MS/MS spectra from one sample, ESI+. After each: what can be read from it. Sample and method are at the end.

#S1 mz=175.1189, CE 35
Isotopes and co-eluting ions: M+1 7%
60.056; 56 / 70.066; 89 [C4H8N+] / 72.081; 5 [C4H10N+] / 112.087; 6 [C5H10N3+ (CH5NO2 lost)] / 116.071; 55 [C5H10NO2+ (CH5N3 lost)] / 130.098; 21 [C5H12N3O+ (CH3NO lost)] / 157.108; 3 / 158.092; 23 [C6H12N3O2+ (NH3 lost)] / 175.119; 100 [C6H15N4O2+ precursor]
Result: Tentatively Arginine, NC(N)=NCCCC(N)C(=O)O (C6H14N4O2, [M+H]+). Likely class: Carboxylic acids and derivatives. Confidence 0.70. Retention time: 19.6 min.
Chance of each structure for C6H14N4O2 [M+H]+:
  0.70 Arginine, NC(N)=NCCCC(N)C(=O)O
  0.30 none of these

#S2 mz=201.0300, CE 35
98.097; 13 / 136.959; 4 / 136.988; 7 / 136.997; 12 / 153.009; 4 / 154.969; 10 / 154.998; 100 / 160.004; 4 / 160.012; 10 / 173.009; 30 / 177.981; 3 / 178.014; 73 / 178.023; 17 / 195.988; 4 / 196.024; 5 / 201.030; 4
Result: Likely magnesium adduct ion: MgC6H11NO3S+. Confidence 0.65. The spectrum may be mixed. Retention time: 19.6 min.

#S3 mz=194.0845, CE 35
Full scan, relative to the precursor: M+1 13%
58.066; 6 [C3H8N+] / 59.050; 3 / 71.074; 8 / 72.082; 70 [C4H10N+] / 123.011; 20 [C3H7O3S+ (C4H9N lost)] / 135.044; 31 / 141.022; 3 / 147.080; 3 / 149.060; 2 / 194.085; 100 [C7H16NO3S+ precursor]
Result: Tentative composition C7H16NO3S+. Confidence 0.77. Retention time: 19.7 min.

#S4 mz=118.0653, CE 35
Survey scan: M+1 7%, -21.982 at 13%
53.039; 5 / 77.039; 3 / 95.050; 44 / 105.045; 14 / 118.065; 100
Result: Tentative composition C8H8N+. Retention time: 19.7 min.

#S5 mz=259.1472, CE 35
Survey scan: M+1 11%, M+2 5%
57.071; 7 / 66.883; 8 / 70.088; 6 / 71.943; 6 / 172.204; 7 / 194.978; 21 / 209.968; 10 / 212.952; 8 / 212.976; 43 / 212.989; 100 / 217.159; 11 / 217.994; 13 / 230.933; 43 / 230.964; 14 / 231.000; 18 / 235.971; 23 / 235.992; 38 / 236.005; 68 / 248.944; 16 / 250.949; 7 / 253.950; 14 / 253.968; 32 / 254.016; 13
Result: Reads as inorganic or metal-containing ion. This scan alone may not settle the call. Confidence 0.78. Retention time: 19.7 min.

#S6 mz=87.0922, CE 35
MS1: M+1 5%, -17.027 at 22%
53.039; 3 / 70.066; 100 [C4H8N+ (NH3 lost)] / 87.092; 20 [C4H11N2+ precursor]
Result: C4H11N2+; most likely C4H10N2 as [M+H]+. No structure assigned. Confidence 0.85. Retention time: 19.7 min.
Chance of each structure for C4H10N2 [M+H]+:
  0.11 2-methylprop-1-ene-1,1-diamine, CC(C)=C(N)N
  0.04 1-imino-2-methylpropan-2-amine, CC(C)(N)C=N
  0.04 but-3-ene-1,1-diamine, C=CCC(N)N
  0.04 2-(methylideneamino)propan-2-amine, C=NC(C)(C)N
  0.03 pyrrolidin-3-amine, NC1CCNC1
  0.74 none of these

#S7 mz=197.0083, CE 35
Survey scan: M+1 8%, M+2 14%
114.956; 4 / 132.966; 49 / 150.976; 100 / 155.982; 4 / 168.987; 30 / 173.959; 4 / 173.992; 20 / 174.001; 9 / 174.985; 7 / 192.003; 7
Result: Reads as inorganic or metal-containing ion. Confidence 0.80. Retention time: 19.7 min.

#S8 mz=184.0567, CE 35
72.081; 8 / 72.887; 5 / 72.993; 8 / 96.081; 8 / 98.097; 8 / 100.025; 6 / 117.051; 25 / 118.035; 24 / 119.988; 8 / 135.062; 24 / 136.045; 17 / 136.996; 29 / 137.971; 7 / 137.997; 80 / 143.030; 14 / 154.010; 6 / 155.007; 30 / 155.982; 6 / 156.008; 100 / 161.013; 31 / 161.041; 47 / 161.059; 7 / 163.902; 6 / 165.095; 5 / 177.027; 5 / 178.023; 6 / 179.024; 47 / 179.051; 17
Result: Fragments with one fitting formula: 72.081 C4H10N+. The spectrum may be mixed. Retention time: 19.7 min.

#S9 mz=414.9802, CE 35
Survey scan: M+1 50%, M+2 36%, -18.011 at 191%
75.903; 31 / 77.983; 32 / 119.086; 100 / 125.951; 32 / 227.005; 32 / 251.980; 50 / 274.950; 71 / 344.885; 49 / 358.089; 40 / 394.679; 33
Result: Reads as inorganic or metal-containing ion. Confidence 0.65. Retention time: 19.7 min.

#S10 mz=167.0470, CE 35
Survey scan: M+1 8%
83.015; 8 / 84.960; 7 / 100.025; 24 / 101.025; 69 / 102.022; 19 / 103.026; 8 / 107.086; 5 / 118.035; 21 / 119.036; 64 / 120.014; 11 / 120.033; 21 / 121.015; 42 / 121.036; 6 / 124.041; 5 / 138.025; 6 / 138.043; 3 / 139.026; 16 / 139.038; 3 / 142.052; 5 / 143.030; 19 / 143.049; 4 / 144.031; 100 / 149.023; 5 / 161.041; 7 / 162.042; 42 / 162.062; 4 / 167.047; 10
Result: Unassigned. Retention time: 19.7 min.

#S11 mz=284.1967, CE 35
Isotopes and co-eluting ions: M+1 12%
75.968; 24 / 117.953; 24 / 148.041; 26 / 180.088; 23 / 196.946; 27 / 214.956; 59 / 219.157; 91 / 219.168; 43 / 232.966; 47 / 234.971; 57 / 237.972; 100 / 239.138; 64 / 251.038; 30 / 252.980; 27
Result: Reads as inorganic or metal-containing ion. This scan alone may not settle the call. Confidence 0.78. Retention time: 19.8 min.

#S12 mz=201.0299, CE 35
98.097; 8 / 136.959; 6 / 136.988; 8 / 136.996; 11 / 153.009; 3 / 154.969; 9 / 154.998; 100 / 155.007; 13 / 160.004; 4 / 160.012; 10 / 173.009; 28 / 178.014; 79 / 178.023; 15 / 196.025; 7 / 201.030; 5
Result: Likely magnesium adduct ion: MgC6H11NO3S+. Confidence 0.65. The spectrum may be mixed. Retention time: 19.8 min.

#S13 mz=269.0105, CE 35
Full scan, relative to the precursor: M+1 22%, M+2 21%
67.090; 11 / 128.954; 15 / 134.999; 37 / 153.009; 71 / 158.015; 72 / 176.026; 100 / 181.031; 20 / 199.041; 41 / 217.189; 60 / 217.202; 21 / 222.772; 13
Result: Reads as metal adduct ion. Confidence 0.51. Retention time: 19.8 min.

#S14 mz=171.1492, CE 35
72.045; 36 [C3H6NO+ (C6H13N lost)] / 83.086; 11 [C6H11+ (C3H8N2O lost)] / 86.061; 3 / 89.071; 57 [C3H9N2O+ (C6H10 lost)] / 125.107; 100 [C7H13N2+ (C2H6O lost)] / 148.943; 5 / 154.086; 4 / 166.954; 4 / 171.149; 98 [C9H19N2O+ precursor]
Result: C9H19N2O+; most likely C9H18N2O as [M+H]+. No structure assigned. Confidence 0.81. The spectrum may be mixed. Retention time: 19.8 min.

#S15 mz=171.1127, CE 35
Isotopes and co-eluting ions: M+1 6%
55.055; 2 / 72.045; 26 [C3H6NO+ (C5H9NO lost)] / 83.086; 7 [C6H11+ (C2H4N2O2 lost)] / 86.061; 2 / 89.071; 32 [C3H9N2O+ (C5H6O lost)] / 125.107; 62 [C7H13N2+ (CH2O2 lost)] / 154.086; 2 / 171.113; 100 [C8H15N2O2+ precursor]
Result: C8H15N2O2+; most likely C8H14N2O2 as [M+H]+. No structure assigned. Likely class: Carboxylic acids and derivatives. Confidence 0.83. Retention time: 19.8 min.

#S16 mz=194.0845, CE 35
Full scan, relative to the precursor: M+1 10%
58.066; 9 [C3H8N+] / 59.050; 3 [C3H7O+] / 71.074; 7 / 72.081; 65 [C4H10N+] / 123.011; 24 [C3H7O3S+ (C4H9N lost)] / 135.044; 30 / 141.022; 3 / 147.080; 3 / 149.060; 4 / 171.061; 4 / 194.085; 100 [C7H16NO3S+ precursor]
Result: Tentative composition C7H16NO3S+. Confidence 0.77. Retention time: 19.8 min.

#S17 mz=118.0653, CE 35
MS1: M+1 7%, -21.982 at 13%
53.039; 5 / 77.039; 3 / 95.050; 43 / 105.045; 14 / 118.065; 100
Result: Tentative composition C8H8N+. Retention time: 19.9 min.

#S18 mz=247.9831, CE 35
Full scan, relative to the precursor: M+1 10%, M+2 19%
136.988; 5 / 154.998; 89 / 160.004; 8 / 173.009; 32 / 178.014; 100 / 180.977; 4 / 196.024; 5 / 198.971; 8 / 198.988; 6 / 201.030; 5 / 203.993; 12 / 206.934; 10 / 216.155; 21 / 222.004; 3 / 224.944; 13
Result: Losses from the precursor: CO2 to 203.993. Fragments with one fitting formula: 173.009 C6H5O6+. Retention time: 19.9 min.

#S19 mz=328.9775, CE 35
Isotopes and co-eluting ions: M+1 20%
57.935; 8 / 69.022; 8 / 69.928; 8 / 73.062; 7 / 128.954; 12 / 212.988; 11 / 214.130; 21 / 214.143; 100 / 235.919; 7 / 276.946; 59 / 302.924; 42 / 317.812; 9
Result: Reads as inorganic or metal-containing ion. This scan alone may not settle the call. Confidence 0.78. Retention time: 19.9 min.

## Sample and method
MS platform: Q Exactive
Study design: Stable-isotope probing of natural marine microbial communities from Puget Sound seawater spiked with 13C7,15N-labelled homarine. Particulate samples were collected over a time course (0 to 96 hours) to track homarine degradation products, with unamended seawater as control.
This injection: time: 6 hours; material: marine particulate matter on filter; method: HILIC positive mode DDA; setting: Puget Sound seawater, 8 m depth, summer; latitude and longitude as deposited: 48.15 N, 123.01 W; treatment: 13C7,15N-labelled homarine; dose: 90 nM
Study: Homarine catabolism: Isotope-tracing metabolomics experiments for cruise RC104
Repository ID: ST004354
